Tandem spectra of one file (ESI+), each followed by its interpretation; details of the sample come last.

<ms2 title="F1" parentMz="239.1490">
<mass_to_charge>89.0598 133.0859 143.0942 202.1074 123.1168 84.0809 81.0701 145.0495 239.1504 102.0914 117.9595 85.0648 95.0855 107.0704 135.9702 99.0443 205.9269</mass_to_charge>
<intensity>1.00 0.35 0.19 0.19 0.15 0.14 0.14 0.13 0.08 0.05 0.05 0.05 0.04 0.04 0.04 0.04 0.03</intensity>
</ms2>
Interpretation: Small ions: 133.0859 C6H13O3+, 102.0914 C5H12NO+, 89.0598 C4H9O2+, 84.0809 C5H10N+. Commonly read as 133.0859 (polyethylene glycol unit), 89.0598 (polyethylene glycol unit), though other structures fit. Formula: undetermined. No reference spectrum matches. RT = 465 s

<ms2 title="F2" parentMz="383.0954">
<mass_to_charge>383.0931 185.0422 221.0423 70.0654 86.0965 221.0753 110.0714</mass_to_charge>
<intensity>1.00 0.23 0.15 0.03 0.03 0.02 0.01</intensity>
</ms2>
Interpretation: Mass differences fit C6H10O5 to 221.0423. Small ions: 86.0965 C5H12N+, 70.0654 C4H8N+. Tentative formulas, best first: C22H15N4OS+ (100% of fragment height). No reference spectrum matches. RT = 467 s

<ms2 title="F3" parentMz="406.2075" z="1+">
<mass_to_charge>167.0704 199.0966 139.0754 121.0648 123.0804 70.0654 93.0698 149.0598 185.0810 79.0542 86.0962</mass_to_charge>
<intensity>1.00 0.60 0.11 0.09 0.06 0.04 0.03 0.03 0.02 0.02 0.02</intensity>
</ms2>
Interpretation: Tentative formulas, best first: C18H32NO9+ (100% of fragment height). The first would be C18H28O9 as [M+NH4]+. Under C18H32NO9+: fragments: 199.0966 C10H15O4+, 167.0704 C9H11O3+, 139.0754 C8H11O2+, 123.0804 C8H11O+, 121.0648 C8H9O+. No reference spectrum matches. RT = 467 s

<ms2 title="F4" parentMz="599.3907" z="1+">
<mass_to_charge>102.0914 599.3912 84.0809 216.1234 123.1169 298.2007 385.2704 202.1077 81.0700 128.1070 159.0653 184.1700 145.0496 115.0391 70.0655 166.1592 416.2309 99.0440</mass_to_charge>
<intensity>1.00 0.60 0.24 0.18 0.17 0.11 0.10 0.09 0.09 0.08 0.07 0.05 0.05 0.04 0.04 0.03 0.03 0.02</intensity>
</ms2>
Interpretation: Small ions: 128.1070 C7H14NO+, 123.1169 C9H15+, 102.0914 C5H12NO+, 84.0809 C5H10N+, 81.0700 C6H9+. Commonly read as 84.0809 (lysine or pipecolate immonium), though other structures fit. Tentative formulas, best first: C31H55N2O9+ (97% of fragment height). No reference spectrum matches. RT = 467 s

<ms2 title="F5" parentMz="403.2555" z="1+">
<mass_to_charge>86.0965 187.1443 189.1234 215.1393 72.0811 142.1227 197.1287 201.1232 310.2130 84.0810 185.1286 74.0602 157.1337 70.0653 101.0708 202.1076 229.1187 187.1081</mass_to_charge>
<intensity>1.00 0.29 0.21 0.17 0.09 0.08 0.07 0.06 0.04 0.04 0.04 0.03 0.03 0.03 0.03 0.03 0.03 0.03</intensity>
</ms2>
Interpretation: Likely formula C18H34N4O6 ([M+H]+, ion C18H35N4O6+). RT = 470 s.
Peaks:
72.0811: C4H10N+
86.0965: C5H12N+
142.1227: C8H16NO+
187.1443: C9H19N2O2+
189.1234: C8H17N2O3+
197.1287: C10H17N2O2+
201.1232: C9H17N2O3+
215.1393: C10H19N2O3+

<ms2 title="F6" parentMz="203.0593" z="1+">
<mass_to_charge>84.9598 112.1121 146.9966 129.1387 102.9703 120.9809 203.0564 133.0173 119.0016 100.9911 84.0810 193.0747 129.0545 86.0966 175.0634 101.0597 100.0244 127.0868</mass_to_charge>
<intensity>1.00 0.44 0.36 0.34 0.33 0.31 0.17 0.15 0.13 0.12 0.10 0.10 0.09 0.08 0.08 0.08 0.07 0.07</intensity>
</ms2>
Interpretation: Reads as calcium adduct ion (CaC7H15O4+). RT = 471 s

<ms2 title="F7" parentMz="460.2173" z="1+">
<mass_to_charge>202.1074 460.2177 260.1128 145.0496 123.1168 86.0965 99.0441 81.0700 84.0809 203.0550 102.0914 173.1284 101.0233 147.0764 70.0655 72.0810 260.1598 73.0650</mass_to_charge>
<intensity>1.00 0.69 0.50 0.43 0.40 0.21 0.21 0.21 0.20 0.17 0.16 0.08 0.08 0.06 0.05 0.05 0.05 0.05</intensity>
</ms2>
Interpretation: Tentative composition C21H34NO10+. RT = 471 s.
Ranked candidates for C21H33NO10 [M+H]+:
CC1(C)CC(OC(=O)CCC(=O)O)CC(C)(C)N1CCOC(=O)CCC(=O)OCC(=O)O (in silico) 0.11
something else 0.89
Peaks:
70.0655: C4H8N+
72.0810: C4H10N+
73.0650: C4H9O+
81.0700: C6H9+
84.0809: C5H10N+
86.0965: C5H12N+
99.0441: C5H7O2+
101.0233: C4H5O3+
102.0914: C5H12NO+
123.1168: C9H15+
145.0496: C6H9O4+
202.1074: C9H16NO4+
203.0550: C8H11O6+
260.1128: C11H18NO6+
460.2177: C21H34NO10+ (precursor)

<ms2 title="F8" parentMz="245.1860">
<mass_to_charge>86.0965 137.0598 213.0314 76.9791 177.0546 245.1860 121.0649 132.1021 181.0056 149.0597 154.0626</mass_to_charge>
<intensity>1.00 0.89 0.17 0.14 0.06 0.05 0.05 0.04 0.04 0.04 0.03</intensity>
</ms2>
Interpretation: [M+H]+ of C12H24N2O3; a weak lead is Leucylleucine, CC(C)CC(N)C(=O)NC(CC(C)C)C(=O)O or something close to it. Much of the strong signal is not assigned to this ion. RT = 472 s

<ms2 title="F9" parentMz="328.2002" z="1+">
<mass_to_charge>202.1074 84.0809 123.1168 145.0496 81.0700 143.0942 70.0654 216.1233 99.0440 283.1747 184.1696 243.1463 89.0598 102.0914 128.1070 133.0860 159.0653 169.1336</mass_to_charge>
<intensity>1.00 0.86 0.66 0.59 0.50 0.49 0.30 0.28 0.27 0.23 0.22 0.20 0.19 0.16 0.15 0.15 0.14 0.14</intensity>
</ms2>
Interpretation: Small ions: 169.1336 C9H17N2O+, 133.0860 C6H13O3+, 123.1168 C9H15+, 102.0914 C5H12NO+, 99.0440 C5H7O2+, 89.0598 C4H9O2+, 84.0809 C5H10N+, 81.0700 C6H9+, 70.0654 C4H8N+. Commonly read as 89.0598 (polyethylene glycol unit), 84.0809 (lysine or pipecolate immonium), 70.0654 (proline immonium), though other structures fit. Formula: undetermined. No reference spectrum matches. RT = 472 s

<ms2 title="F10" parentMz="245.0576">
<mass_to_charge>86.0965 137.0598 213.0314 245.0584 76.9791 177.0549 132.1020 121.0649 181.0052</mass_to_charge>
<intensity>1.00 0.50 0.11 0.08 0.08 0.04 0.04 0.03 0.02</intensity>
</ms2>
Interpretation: Mass differences fit CH4O to 213.0314. Small ions: 86.0965 C5H12N+. Commonly read as 86.0965 (leucine or isoleucine immonium), though other structures fit. Formula: undetermined. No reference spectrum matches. RT = 473 s

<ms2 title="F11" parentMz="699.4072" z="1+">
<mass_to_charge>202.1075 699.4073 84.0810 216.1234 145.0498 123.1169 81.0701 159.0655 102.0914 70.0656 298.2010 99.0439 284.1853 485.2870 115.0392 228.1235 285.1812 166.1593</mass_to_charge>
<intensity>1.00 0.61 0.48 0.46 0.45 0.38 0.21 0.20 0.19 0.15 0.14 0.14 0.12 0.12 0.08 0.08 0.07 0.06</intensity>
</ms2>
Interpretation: Small ions: 166.1593 C11H20N+, 123.1169 C9H15+, 115.0392 C5H7O3+, 102.0914 C5H12NO+, 84.0810 C5H10N+, 81.0701 C6H9+, 70.0656 C4H8N+. Commonly read as 84.0810 (lysine or pipecolate immonium), 70.0656 (proline immonium), though other structures fit. Tentative formulas, best first: C35H59N2O12+ (100% of fragment height). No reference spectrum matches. RT = 476 s

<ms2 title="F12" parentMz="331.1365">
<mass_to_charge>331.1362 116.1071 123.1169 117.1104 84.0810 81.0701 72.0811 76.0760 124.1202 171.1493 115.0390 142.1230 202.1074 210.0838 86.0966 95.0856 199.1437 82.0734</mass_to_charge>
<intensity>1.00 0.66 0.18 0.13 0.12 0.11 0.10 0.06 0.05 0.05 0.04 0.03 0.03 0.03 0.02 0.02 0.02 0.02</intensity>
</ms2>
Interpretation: Small ions: 123.1169 C9H15+, 116.1071 C6H14NO+, 115.0390 C5H7O3+, 84.0810 C5H10N+, 81.0701 C6H9+, 76.0760 C3H10NO+, 72.0811 C4H10N+. Commonly read as 84.0810 (lysine or pipecolate immonium), though other structures fit. Formula: undetermined. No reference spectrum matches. RT = 477 s

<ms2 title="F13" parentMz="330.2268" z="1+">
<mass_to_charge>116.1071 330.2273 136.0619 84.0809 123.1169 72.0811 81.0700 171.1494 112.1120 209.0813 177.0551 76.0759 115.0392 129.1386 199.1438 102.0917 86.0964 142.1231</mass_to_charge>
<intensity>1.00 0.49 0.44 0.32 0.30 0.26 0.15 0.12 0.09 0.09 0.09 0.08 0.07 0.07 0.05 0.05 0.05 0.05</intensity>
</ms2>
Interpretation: Likely formula C17H31NO5 ([M+H]+, ion C17H32NO5+). This scan alone may not settle the call. RT = 478 s.
Ranked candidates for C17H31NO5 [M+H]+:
COCCN1C(C)(C)CC(OC(=O)CCCC(=O)O)CC1(C)C (in silico) 0.08
COCCN1C(C)(C)CC(OC(=O)CCC(=O)OC)CC1(C)C (in silico) 0.06
something else 0.86
Peaks:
72.0811: C4H10N+
76.0759: C3H10NO+
81.0700: C6H9+
84.0809: C5H10N+
86.0964: C5H12N+
102.0917: C5H12NO+
112.1120: C7H14N+
115.0392: C5H7O3+
116.1071: C6H14NO+
123.1169: C9H15+
142.1231: C8H16NO+
177.0551: C10H9O3+
330.2273: C17H32NO5+ (precursor)

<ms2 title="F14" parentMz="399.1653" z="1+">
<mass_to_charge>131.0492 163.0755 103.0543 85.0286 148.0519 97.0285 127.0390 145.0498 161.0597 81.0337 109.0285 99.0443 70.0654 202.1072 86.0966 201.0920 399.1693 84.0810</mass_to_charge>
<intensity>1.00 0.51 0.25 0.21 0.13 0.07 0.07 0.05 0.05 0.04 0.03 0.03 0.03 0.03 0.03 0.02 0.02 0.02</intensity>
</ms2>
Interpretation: [M+H-H2O]+ of C19H28O10; a weak lead is COc1cc(C=CCO)ccc1OC(CO)COC1OC(CO)C(O)C(O)C1O or something close to it. RT = 480 s.
Ranked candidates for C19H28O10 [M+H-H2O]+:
COc1cc(C=CCO)ccc1OC(CO)COC1OC(CO)C(O)C(O)C1O 0.14
COc1cc(C=CCOC(CO)COC2OC(CO)C(O)C(O)C2O)ccc1O 0.04
something else 0.82
Peaks:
85.0286: C4H5O2+
97.0285: C5H5O2+
103.0543: C8H7+
127.0390: C6H7O3+
131.0492: C9H7O+
145.0498: C6H9O4+
148.0519: C9H8O2+•
161.0597: C10H9O2+
163.0755: C10H11O2+
399.1693: C19H27O9+ (precursor)

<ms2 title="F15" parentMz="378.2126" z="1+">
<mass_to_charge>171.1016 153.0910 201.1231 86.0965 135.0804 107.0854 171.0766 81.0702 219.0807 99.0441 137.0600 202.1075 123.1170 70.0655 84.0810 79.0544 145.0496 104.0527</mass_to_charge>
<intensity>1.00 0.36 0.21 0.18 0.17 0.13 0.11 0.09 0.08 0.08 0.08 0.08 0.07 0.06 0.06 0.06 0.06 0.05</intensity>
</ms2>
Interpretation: Small ions: 171.0766 C7H11N2O3+, 123.1170 C9H15+, 107.0854 C8H11+, 99.0441 C5H7O2+, 86.0965 C5H12N+, 84.0810 C5H10N+, 81.0702 C6H9+, 79.0544 C6H7+, 70.0655 C4H8N+. Commonly read as 86.0965 (leucine or isoleucine immonium), though other structures fit. Tentative formulas, best first: C18H28N5O4+ (94% of fragment height). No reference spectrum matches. RT = 482 s

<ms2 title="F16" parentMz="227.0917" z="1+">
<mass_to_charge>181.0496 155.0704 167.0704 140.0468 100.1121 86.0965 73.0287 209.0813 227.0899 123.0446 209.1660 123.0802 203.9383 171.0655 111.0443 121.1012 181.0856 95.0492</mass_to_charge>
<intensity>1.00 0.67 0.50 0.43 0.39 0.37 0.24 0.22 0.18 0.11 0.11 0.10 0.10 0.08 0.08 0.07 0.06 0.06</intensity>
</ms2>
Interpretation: Mass differences fit H2O to 209.0813, C2H6O to 181.0496, C2H4O2 to 167.0704. Small ions: 155.0704 C8H11O3+, 123.0446 C7H7O2+, 121.1012 C9H13+, 111.0443 C6H7O2+, 95.0492 C6H7O+, 73.0287 C3H5O2+. Formula: undetermined. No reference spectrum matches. RT = 484 s

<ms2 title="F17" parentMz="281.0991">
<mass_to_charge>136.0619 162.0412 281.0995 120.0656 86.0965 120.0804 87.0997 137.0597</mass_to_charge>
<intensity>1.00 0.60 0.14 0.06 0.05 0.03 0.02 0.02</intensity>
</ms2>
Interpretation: Tentatively 3-hydroxy-2-(7H-purin-6-ylcarbamoylamino)butanoic acid, CC(O)C(NC(=O)Nc1ncnc2nc[nH]c12)C(=O)O (C10H12N6O4, [M+H]+). RT = 485 s.
Ranked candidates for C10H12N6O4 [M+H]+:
3-hydroxy-2-(7H-purin-6-ylcarbamoylamino)butanoic acid, CC(O)C(NC(=O)Nc1ncnc2nc[nH]c12)C(=O)O 0.66
something else 0.34
Peaks:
120.0656: C4H10NO3+
136.0619: C5H6N5+
162.0412: C6H4N5O+
281.0995: C10H13N6O4+ (precursor)

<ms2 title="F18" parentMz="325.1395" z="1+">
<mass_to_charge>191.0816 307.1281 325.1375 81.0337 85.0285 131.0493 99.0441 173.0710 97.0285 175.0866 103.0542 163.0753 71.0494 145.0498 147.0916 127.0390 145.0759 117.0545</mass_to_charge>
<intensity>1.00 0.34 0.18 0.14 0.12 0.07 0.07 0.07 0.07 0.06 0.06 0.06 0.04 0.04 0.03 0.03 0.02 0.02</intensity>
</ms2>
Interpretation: [M+H]+ of C15H20N2O6, probably Quinoxalinedione + 2Methyl +, Cc1cc2[nH]c(=O)c(=O)n(CC(O)C(O)C(O)CO)c2cc1C. Likely class: Diazanaphthalenes. RT = 486 s.
Ranked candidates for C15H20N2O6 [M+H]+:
Quinoxalinedione + 2Methyl +, Cc1cc2[nH]c(=O)c(=O)n(CC(O)C(O)C(O)CO)c2cc1C 0.81
something else 0.19
Peaks:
71.0494: C4H7O+
81.0337: C5H5O+
85.0285: C4H5O2+
97.0285: C5H5O2+
99.0441: C5H7O2+
103.0542: C8H7+
131.0493: C9H7O+
163.0753: C10H11O2+
173.0710: C10H9N2O+
175.0866: C10H11N2O+
191.0816: C10H11N2O2+
307.1281: C15H19N2O5+
325.1375: C15H21N2O6+ (precursor)

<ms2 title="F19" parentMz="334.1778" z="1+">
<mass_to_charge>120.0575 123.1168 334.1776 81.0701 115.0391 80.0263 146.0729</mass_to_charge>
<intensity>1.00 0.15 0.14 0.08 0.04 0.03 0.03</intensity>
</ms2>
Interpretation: Likely formula C16H28ClNO4 ([M+H]+, ion C16H29ClNO4+). RT = 488 s.
Ranked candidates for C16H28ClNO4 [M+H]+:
CC1(C)CC(OC(=O)CCCC(=O)O)CC(C)(C)N1CCCl (in silico) 0.14
something else 0.86
Peaks:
81.0701: C6H9+
120.0575: C5H11ClN+
123.1168: C9H15+
334.1776: C16H29ClNO4+ (precursor)

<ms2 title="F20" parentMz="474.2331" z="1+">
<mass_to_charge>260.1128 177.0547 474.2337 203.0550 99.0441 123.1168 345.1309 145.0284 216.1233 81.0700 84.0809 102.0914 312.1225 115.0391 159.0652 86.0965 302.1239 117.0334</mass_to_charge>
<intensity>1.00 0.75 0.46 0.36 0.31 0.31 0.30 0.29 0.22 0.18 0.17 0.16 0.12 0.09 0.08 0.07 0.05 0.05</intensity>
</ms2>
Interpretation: Tentative formulas, best first: C22H36NO10+ (90% of fragment height). Under C22H36NO10+: main product ions: 302.1239 C13H20NO7+, 260.1128 C11H18NO6+, 216.1233 C10H18NO4+, 203.0550 C8H11O6+, 177.0547 C10H9O3+, 159.0652 C7H11O4+, 145.0284 C9H5O2+, 123.1168 C9H15+, 117.0334 C8H5O+, 115.0391 C5H7O3+, 99.0441 C5H7O2+, 81.0700 C6H9+. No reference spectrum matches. RT = 489 s

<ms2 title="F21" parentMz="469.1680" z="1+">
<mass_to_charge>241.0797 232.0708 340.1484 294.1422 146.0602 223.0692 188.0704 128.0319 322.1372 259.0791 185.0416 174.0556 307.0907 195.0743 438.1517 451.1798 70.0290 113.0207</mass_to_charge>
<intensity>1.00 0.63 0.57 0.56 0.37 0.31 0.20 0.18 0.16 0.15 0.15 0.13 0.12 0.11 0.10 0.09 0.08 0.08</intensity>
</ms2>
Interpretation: Ion formula C20H30NaO11+; adduct and structure open. RT = 489 s

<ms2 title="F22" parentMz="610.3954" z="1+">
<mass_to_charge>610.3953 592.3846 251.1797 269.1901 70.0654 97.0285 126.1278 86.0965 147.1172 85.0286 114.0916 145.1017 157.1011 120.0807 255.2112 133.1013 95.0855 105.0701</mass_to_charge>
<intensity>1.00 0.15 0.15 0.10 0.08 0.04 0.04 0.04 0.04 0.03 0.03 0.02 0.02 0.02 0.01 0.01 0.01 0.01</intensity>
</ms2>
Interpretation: Likely formula C33H55NO9 ([M+H]+, ion C33H56NO9+). RT = 490 s.
Ranked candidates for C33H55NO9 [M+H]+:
CC1CCC2(NC1)OC1CC3C4CC(O)C5(O)CC(OC6OC(CO)C(O)C(O)C6O)CCC5(C)C4CCC3(C)C1C2C (in silico) 0.07
CC1CCC2(NC1)OC1CC3C4CC(O)C5CC(OC6OC(CO)C(O)C(O)C6O)C(O)CC5(C)C4CCC3(C)C1C2C (in silico) 0.04
something else 0.89
Peaks:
70.0654: C4H8N+
85.0286: C4H5O2+
86.0965: C5H12N+
95.0855: C7H11+
97.0285: C5H5O2+
105.0701: C8H9+
114.0916: C6H12NO+
120.0807: C8H10N+
126.1278: C8H16N+
133.1013: C10H13+
145.1017: C11H13+
147.1172: C11H15+
157.1011: C12H13+
251.1797: C19H23+
255.2112: C19H27+
269.1901: C19H25O+
592.3846: C33H54NO8+
610.3953: C33H56NO9+ (precursor)

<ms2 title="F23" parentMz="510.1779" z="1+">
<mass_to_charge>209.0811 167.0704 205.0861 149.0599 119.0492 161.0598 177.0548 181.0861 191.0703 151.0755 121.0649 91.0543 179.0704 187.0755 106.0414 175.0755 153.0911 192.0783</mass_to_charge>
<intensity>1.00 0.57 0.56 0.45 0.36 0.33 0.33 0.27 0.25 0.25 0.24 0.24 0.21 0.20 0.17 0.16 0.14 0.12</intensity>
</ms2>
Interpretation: Tentative composition C24H32NO9S+. RT = 491 s.
Peaks:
91.0543: C7H7+
106.0414: C7H6O+•
119.0492: C8H7O+
121.0649: C8H9O+
149.0599: C9H9O2+
151.0755: C9H11O2+
153.0911: C9H13O2+
161.0598: C10H9O2+
167.0704: C9H11O3+
175.0755: C11H11O2+
177.0548: C10H9O3+
179.0704: C10H11O3+
181.0861: C10H13O3+
187.0755: C12H11O2+
191.0703: C11H11O3+
192.0783: C11H12O3+•
205.0861: C12H13O3+
209.0811: C11H13O4+

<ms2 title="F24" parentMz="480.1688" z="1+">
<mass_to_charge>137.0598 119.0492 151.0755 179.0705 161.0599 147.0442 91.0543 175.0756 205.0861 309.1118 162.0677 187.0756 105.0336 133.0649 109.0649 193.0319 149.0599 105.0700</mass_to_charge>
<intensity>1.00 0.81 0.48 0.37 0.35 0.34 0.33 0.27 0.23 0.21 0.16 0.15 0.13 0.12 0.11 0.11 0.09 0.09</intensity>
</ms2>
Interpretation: Tentative composition C23H30NO8S+. RT = 492 s.
Peaks:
91.0543: C7H7+
105.0336: C7H5O+
105.0700: C8H9+
109.0649: C7H9O+
119.0492: C8H7O+
133.0649: C9H9O+
137.0598: C8H9O2+
147.0442: C9H7O2+
149.0599: C9H9O2+
151.0755: C9H11O2+
161.0599: C10H9O2+
162.0677: C10H10O2+•
175.0756: C11H11O2+
179.0705: C10H11O3+
187.0756: C12H11O2+
193.0319: C10H9O2S+
205.0861: C12H13O3+
309.1118: C19H17O4+

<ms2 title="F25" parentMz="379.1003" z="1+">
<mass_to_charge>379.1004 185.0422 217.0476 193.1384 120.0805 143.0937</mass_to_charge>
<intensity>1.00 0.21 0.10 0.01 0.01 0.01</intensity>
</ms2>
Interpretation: Likely formula C16H20O9 ([M+Na]+, ion C16H20NaO9+). RT = 493 s.
Ranked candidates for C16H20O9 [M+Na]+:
Feruloyl Hexoside, COc1cc(C=CC(=O)OC2OC(CO)C(O)C(O)C2O)ccc1O 0.24
Gentiopicroside, C=CC1C2=CCOC(=O)C2=COC1OC1OC(CO)C(O)C(O)C1O 0.13
COc1cc(C=CC(=O)O)ccc1OC1OC(CO)C(O)C(O)C1O 0.10
COc1ccc(C=CC(=O)O)c(OC2OC(CO)C(O)C(O)C2O)c1 0.05
COc1ccc(C=CC(=O)O)cc1OC1OC(CO)C(O)C(O)C1O 0.04
something else 0.44
Peaks:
185.0422: C6H10NaO5+
217.0476: C10H10NaO4+
379.1004: C16H20NaO9+ (precursor)

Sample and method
Organism or sample type: Solanum lycopersicum
MS platform: Q Exactive
Method: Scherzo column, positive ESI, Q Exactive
Extract: methanol-water (1:1)
Time: 3 days post planting
Material: Seedling
Title: Tomato Endophyte Positive Mode
MassIVE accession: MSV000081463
